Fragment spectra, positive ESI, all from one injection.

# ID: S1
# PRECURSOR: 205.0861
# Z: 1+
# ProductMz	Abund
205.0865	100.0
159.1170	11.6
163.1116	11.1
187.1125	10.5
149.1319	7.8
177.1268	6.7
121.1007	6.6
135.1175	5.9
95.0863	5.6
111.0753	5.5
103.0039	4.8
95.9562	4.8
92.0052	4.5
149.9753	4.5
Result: Tentative composition C12H13O3+. This scan alone may not settle the call. Observed at 781 s.

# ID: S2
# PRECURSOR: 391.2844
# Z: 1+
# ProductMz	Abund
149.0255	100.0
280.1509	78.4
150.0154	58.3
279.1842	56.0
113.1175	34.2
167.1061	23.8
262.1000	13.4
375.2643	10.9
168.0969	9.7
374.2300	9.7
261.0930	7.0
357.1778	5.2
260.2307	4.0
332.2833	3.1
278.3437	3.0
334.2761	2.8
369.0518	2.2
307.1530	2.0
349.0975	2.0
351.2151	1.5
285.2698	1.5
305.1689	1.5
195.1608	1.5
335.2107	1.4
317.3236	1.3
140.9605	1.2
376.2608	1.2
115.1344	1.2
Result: Tentative composition C24H39O4+. Some main peaks are unassigned, so the spectrum may be mixed. Observed at 773 s.

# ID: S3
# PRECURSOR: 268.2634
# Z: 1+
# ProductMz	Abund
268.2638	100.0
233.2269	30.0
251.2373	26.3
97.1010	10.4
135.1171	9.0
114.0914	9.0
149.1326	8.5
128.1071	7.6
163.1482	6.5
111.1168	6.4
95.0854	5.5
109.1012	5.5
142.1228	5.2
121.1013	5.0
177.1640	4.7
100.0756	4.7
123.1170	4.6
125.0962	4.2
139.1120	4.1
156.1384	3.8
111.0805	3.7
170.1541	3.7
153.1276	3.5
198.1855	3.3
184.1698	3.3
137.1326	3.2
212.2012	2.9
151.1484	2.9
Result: Tentatively the lipid FA 17:1 amide (C17H33NO, [M+H]+). Observed at 828 s.
Peaks: m/z 95.0854 C7H11+ | m/z 97.1010 C7H13+ | m/z 100.0756 C5H10NO+ | m/z 109.1012 C8H13+ | m/z 111.0805 C7H11O+ | m/z 111.1168 C8H15+ | m/z 114.0914 C6H12NO+ | m/z 121.1013 C9H13+ | m/z 123.1170 C9H15+ | m/z 125.0962 C8H13O+ | m/z 128.1071 C7H14NO+ | m/z 135.1171 C10H15+ | m/z 137.1326 C10H17+ | m/z 139.1120 C9H15O+ | m/z 142.1228 C8H16NO+ | m/z 151.1484 C11H19+ | m/z 153.1276 C10H17O+ | m/z 156.1384 C9H18NO+ | m/z 170.1541 C10H20NO+ loss of C7H14 | m/z 184.1698 C11H22NO+ loss of C6H12 | m/z 198.1855 C12H24NO+ loss of C5H10 | m/z 212.2012 C13H26NO+ loss of C4H8 | m/z 233.2269 C17H29+ loss of H2O + NH3 | m/z 251.2373 C17H31O+ loss of NH3 | m/z 268.2638 C17H34NO+ precursor

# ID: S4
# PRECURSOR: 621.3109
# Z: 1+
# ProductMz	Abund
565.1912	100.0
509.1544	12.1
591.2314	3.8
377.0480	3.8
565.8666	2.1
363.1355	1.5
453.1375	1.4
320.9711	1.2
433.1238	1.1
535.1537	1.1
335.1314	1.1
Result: The ion is C33H51O7P2+. This scan alone may not settle the call. Some main peaks are unassigned, so the spectrum may be mixed. Observed at 771 s.

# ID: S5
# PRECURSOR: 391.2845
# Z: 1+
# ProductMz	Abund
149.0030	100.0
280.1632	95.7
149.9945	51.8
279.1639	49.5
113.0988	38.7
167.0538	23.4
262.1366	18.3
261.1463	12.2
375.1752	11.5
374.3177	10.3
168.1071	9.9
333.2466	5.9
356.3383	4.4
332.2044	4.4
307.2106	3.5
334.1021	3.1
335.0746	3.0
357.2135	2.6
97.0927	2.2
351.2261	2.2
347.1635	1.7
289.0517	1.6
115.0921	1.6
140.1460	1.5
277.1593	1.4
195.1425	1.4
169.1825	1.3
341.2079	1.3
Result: Tentative composition C24H39O4+. Some main peaks are unassigned, so the spectrum may be mixed. Observed at 801 s.

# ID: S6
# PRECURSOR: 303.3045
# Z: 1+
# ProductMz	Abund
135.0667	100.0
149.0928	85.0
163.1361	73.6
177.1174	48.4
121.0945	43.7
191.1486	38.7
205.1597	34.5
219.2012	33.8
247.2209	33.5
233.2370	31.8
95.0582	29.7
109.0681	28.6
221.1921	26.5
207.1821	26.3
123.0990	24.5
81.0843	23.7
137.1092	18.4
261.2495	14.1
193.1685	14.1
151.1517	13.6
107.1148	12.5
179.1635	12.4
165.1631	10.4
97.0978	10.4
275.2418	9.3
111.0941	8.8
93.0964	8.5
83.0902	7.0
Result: The ion is C22H39+. This scan alone may not settle the call. Some main peaks are unassigned, so the spectrum may be mixed. Observed at 825 s.

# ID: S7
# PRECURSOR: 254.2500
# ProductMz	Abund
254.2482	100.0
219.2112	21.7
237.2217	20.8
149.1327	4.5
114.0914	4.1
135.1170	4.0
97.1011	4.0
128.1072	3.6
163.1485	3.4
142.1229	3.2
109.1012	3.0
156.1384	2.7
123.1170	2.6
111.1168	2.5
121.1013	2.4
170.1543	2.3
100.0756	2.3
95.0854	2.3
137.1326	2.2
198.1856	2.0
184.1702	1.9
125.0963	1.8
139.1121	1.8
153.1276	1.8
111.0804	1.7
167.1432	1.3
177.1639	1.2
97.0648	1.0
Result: By mass alone: 170.1543 C10H20NO+, 167.1432 C11H19O+, 153.1276 C10H17O+, 142.1229 C8H16NO+, 139.1121 C9H15O+, 137.1326 C10H17+, 128.1072 C7H14NO+, 125.0963 C8H13O+, 123.1170 C9H15+. No confident formula. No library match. Observed at 829 s.

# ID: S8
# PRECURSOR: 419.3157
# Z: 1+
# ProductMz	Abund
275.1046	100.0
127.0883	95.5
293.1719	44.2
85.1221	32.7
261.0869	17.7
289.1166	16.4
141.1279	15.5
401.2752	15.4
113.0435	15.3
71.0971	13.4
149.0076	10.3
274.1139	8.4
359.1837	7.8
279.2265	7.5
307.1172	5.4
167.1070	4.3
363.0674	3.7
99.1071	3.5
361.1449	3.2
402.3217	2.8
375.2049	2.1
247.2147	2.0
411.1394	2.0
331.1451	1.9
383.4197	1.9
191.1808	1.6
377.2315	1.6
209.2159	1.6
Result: The ion is C26H43O4+. This scan alone may not settle the call. Some main peaks are unassigned, so the spectrum may be mixed. Observed at 789 s.

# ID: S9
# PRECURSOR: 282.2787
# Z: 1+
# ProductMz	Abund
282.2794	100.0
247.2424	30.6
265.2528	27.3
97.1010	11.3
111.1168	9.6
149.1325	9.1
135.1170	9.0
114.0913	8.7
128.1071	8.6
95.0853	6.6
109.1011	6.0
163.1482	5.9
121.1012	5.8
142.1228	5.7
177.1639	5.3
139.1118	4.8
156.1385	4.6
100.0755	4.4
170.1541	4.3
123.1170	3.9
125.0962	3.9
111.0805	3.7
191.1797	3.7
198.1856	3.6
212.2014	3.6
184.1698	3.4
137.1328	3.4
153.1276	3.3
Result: Tentatively the lipid FA 18:1 amide (C18H35NO, [M+H]+). Observed at 827 s.
Peaks: m/z 95.0853 C7H11+ | m/z 97.1010 C7H13+ | m/z 100.0755 C5H10NO+ | m/z 109.1011 C8H13+ | m/z 111.0805 C7H11O+ | m/z 111.1168 C8H15+ | m/z 114.0913 C6H12NO+ | m/z 121.1012 C9H13+ | m/z 123.1170 C9H15+ | m/z 125.0962 C8H13O+ | m/z 128.1071 C7H14NO+ | m/z 135.1170 C10H15+ | m/z 137.1328 C10H17+ | m/z 139.1118 C9H15O+ | m/z 142.1228 C8H16NO+ | m/z 149.1325 C11H17+ | m/z 153.1276 C10H17O+ | m/z 156.1385 C9H18NO+ | m/z 170.1541 C10H20NO+ | m/z 184.1698 C11H22NO+ loss of C7H14 | m/z 198.1856 C12H24NO+ loss of C6H12 | m/z 212.2014 C13H26NO+ loss of C5H10 | m/z 247.2424 C18H31+ loss of H2O + NH3 | m/z 265.2528 C18H33O+ loss of NH3 | m/z 282.2794 C18H36NO+ precursor

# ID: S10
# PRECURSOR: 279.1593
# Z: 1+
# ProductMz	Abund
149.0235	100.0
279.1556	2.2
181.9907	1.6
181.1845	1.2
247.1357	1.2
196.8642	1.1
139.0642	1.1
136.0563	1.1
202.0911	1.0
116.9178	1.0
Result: C16H23O4+; most likely C16H22O4 as [M+H]+. No structure assigned. Likely class: Benzene and substituted derivatives. Observed at 793 s.
Peaks: m/z 149.0235 C8H5O3+
Candidates for C16H22O4 [M+H]+, with the chance of each: Diisobutyl phthalate, CC(C)COC(=O)c1ccccc1C(=O)OCC(C)C, p=30% | Dibutyl phthalate, CCCCOC(=O)c1ccccc1C(=O)OCCCC, p=7% | Octyl hydrogen phthalate, CCCCCCCCOC(=O)c1ccccc1C(=O)O, p=6% | something else, p=57%

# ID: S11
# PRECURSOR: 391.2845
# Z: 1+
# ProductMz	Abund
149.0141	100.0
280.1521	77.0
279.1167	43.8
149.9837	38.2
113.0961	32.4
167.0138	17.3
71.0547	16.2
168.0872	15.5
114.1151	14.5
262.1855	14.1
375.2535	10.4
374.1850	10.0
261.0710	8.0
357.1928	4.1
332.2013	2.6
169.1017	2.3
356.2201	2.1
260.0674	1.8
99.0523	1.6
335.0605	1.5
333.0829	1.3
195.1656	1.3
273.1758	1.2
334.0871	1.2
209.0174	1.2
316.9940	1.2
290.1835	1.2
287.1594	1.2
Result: Tentative composition C24H39O4+. Some main peaks are unassigned, so the spectrum may be mixed. Observed at 821 s.

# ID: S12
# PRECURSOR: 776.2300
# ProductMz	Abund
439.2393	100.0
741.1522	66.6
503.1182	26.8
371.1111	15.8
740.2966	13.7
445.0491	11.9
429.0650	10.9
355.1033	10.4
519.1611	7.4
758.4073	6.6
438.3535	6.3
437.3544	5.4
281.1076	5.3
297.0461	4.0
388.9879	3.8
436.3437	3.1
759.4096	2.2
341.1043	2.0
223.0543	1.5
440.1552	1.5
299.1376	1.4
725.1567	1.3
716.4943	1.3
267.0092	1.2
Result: Likely siloxane background ion. This scan alone may not settle the call. Observed at 826 s.

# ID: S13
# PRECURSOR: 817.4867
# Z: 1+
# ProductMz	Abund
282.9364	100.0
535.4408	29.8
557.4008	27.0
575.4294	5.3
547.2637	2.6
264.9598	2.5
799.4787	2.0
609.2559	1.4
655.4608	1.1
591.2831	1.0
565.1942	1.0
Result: Tentative composition C40H75NaO13P+. This scan alone may not settle the call. Some main peaks are unassigned, so the spectrum may be mixed. Observed at 819 s.

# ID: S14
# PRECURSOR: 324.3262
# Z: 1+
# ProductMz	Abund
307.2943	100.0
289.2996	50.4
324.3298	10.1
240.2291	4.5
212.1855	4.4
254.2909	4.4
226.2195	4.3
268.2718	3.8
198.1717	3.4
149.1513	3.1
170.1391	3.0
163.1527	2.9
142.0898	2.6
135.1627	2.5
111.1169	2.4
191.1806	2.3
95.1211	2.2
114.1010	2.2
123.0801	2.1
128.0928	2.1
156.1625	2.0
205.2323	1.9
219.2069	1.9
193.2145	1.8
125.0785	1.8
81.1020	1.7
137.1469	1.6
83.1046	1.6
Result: The ion is C21H42NO+. This scan alone may not settle the call. Some main peaks are unassigned, so the spectrum may be mixed. Observed at 758 s.

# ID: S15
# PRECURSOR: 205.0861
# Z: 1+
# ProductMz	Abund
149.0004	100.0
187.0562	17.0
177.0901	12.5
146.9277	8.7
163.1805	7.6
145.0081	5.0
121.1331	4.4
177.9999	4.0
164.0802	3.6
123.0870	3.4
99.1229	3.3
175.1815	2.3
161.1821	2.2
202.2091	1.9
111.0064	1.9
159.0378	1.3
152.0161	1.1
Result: Tentative composition C12H13O3+. This scan alone may not settle the call. Some main peaks are unassigned, so the spectrum may be mixed. Observed at 811 s.

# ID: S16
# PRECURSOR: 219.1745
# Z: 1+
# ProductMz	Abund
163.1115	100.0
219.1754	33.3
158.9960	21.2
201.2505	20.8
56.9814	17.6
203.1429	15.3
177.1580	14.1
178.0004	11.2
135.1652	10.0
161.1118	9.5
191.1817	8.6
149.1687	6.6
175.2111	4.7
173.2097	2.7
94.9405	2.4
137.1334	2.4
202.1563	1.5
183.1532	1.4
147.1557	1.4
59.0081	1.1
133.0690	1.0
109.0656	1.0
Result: Tentative composition C15H23O+. Observed at 749 s.
Peaks: m/z 163.1115 C11H15O+ loss of C4H8 | m/z 203.1429 C14H19O+ loss of CH4 | m/z 219.1754 C15H23O+ precursor

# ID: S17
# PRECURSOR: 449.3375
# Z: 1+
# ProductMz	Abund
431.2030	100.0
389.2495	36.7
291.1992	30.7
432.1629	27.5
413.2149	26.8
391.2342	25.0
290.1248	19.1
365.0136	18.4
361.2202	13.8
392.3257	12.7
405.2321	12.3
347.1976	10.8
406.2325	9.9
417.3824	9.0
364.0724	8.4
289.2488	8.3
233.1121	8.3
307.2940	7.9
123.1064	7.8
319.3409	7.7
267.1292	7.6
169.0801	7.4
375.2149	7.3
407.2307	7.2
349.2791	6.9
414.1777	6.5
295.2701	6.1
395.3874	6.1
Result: Tentative composition C26H45N2O4+. This scan alone may not settle the call. Some main peaks are unassigned, so the spectrum may be mixed. Observed at 743 s.

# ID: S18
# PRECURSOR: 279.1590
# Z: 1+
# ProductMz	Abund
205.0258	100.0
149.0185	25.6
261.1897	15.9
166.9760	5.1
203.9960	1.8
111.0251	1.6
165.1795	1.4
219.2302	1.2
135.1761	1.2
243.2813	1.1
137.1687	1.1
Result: The ion is C16H23O4+. This scan alone may not settle the call. Some main peaks are unassigned, so the spectrum may be mixed. Observed at 825 s.

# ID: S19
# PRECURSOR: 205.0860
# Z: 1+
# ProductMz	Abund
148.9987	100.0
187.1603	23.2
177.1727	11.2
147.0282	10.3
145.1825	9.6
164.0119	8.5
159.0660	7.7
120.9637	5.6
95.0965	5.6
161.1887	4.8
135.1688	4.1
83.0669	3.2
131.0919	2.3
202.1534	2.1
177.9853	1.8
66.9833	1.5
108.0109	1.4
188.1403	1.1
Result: Tentative composition C12H13O3+. This scan alone may not settle the call. Some main peaks are unassigned, so the spectrum may be mixed. Observed at 758 s.

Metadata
Instrument: LTQ Velos ETD
Method: LC-MS/MS lipidomics, positive mode
Run type: pooled QC
Project: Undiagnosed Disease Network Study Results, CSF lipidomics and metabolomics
